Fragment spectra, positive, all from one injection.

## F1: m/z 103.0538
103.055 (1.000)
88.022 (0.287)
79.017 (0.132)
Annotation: Ion formula probably C8H7+. May be an in-source fragment. Eluted at 0.7 min.

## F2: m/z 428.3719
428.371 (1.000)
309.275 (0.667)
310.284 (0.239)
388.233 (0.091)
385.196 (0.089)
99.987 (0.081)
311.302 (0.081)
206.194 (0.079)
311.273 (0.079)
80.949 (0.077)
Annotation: The ion is C25H50NO4+. A better scan would help confirm this. Eluted at 4.6 min.

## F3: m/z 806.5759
184.073 (1.000) [C5H15NO4P+]
806.574 (0.591) [C46H81NO8P+ (precursor)]
185.078 (0.085)
629.204 (0.082)
478.739 (0.071)
804.564 (0.068)
676.984 (0.066)
492.899 (0.062)
341.201 (0.060)
137.131 (0.059) [C10H17+]
Annotation: C46H81NO8P+; most likely C46H80NO8P as [M+H]+. No structure assigned. Likely class: Glycerophospholipids. A better scan would help confirm this. Estimated probability 0.78. Eluted at 4.7 min.

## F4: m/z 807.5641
184.073 (1.000) [C5H15NO4P+]
807.575 (0.320)
185.073 (0.079)
343.233 (0.065)
86.099 (0.062)
151.147 (0.062) [C11H19+]
146.977 (0.059)
579.235 (0.055)
747.521 (0.055)
804.670 (0.050)
Annotation: C45H80N2O8P+; most likely C45H76NO8P as [M+NH4]+. No structure assigned. Estimated probability 0.74. Eluted at 4.8 min.

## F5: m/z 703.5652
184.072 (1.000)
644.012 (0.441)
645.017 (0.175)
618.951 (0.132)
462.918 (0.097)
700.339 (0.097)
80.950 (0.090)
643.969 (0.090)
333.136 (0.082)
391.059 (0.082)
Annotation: A weak lead: SM 34:2;O2, C39H77N2O6P, [M+H]+. What was isolated is the M+2 isotope of that ion. Estimated probability 0.57. Eluted at 4.9 min.

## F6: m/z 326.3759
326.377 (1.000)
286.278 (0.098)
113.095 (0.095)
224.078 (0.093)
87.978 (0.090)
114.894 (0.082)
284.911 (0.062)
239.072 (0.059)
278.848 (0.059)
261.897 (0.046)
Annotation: Ion formula probably C22H48N+. A better scan would help confirm this. Eluted at 4.9 min.

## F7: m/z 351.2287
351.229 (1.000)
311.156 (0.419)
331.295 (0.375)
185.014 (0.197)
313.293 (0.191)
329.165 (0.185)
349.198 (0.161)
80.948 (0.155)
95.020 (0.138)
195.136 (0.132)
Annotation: Ion formula probably C22H32NaO2+. This ion alone may not settle the call. Some main peaks are unassigned, so the spectrum may be mixed. Eluted at 5.2 min.

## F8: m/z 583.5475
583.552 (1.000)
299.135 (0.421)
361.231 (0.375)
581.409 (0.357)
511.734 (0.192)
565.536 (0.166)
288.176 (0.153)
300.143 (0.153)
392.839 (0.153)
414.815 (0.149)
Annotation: Precursor loses H2O to 565.536. No confident formula. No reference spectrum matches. Eluted at 5.6 min.

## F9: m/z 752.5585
361.273 (1.000) [C23H37O3+]
392.292 (0.550)
184.072 (0.482) [C5H15NO4P+]
752.564 (0.422) [C43H79NO7P+ (precursor)]
362.272 (0.297) [C22H36NO3+]
612.545 (0.283) [C37H75NO3P+]
611.537 (0.275) [C41H71O3+]
393.295 (0.251)
709.382 (0.142)
750.937 (0.125)
Annotation: Ion formula probably C43H79NO7P+. Likely class: Glycerophospholipids. Estimated probability 0.80. Eluted at 5.9 min.

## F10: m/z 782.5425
184.072 (1.000) [C5H15NO4P+]
185.075 (0.047)
Annotation: Ion formula probably C43H77NO9P+. Eluted at 5.9 min.

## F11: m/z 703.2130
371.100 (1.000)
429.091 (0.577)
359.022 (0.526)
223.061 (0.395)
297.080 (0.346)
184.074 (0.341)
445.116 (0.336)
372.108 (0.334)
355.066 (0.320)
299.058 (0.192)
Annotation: Ranked ion formulas (unconfirmed): C30H39O19+, score 0.15. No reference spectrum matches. Eluted at 6.1 min.

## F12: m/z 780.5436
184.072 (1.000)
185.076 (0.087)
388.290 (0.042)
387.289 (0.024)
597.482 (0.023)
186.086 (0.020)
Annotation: Ion formula probably C42H80NNaO8P+. This ion alone may not settle the call. Estimated probability 0.88. Eluted at 6.1 min.

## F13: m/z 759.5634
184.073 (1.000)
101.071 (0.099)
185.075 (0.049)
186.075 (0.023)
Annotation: By mass alone: 101.071 C4H9N2O+. Ranked ion formulas (unconfirmed): C41H80N2O8P+, score 0.11. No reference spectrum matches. Eluted at 6.4 min.

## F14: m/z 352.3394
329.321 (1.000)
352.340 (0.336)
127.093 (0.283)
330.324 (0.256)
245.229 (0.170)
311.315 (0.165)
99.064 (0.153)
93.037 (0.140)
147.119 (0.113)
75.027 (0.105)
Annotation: No confident formula. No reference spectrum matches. Eluted at 6.8 min.

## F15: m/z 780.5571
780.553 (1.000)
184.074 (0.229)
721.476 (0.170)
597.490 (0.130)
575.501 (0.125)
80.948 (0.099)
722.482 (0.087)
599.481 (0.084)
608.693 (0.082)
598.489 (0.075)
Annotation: Ion formula probably C44H79NO8P+. A better scan would help confirm this. Eluted at 7.0 min.

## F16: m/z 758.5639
184.073 (1.000) [C5H15NO4P+]
758.572 (0.700) [C42H81NO8P+ (precursor)]
185.075 (0.086)
125.000 (0.052) [C2H6O4P+]
184.042 (0.038)
379.920 (0.032)
589.922 (0.026)
80.949 (0.023)
591.715 (0.022)
166.060 (0.022)
Annotation: C42H81NO8P+; most likely C42H80NO8P as [M+H]+. No structure assigned. A better scan would help confirm this. Estimated probability 0.85. Eluted at 7.4 min.

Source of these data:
Organism or sample type: Homo sapiens
Instrument: maXis
Preparation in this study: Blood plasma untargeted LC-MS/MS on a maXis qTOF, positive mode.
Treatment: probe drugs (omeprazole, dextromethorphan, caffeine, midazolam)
Method: LC-MS/MS positive mode maXis
Time: 240 min after dosing
Clinical group: after antibiotics
Material: blood plasma
Project: INN - Drug Metabolism Blood
Repository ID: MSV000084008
